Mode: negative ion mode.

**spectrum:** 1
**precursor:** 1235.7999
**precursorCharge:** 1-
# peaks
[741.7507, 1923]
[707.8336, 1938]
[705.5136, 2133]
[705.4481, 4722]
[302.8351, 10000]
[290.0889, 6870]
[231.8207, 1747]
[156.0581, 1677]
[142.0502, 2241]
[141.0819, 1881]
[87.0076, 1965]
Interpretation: Ion C63H115N2O21-, likely [M-H]- of C63H116N2O21; structure open. Much of the strong signal is not assigned to this ion. Retention 840 s. Energy setting: 30.

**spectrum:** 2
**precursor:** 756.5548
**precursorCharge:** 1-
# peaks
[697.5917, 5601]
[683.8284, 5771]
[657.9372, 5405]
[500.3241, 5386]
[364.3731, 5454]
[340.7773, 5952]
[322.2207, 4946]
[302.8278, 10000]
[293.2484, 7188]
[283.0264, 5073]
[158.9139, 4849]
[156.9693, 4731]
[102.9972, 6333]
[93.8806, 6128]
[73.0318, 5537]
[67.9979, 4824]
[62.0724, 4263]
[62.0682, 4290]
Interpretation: Tentative composition C42H79NO8P-. A better scan would help confirm this. Much of the strong signal is not assigned to this ion. Retention 841 s. Energy setting: 30.

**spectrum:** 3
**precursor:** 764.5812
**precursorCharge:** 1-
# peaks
[675.8989, 1827]
[621.4566, 1709]
[568.7579, 1971]
[551.9846, 1937]
[519.5509, 1859] C36H71O-
[487.6610, 1708]
[401.0556, 1707]
[391.6911, 1653]
[264.9610, 1826]
[255.2326, 10000] C16H31O2-
[231.9367, 1801]
[216.0872, 1925] C9H14NO5-
[173.9574, 1880]
[97.0528, 1500]
[89.8646, 1390]
[88.1125, 1613] C5H14N-
Interpretation: Tentatively the lipid PC O-32:0 (C40H82NO7P, [M+HCOO]-). Retention 842 s. Energy setting: 30.

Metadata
Mass spectrometer: Thermo Q Exactive HF-X Orbitrap
Method: data-dependent MS2, negative mode
Run type: pooled QC
This injection: material: Hep3B Cells; chromatography: Reversed phase; Thermo Accucore C30 (150 x 2.1mm,2.6um)
Project: Hep3B PNPLA3 wild type and PNPLA3(I148M) lipidomics
Repository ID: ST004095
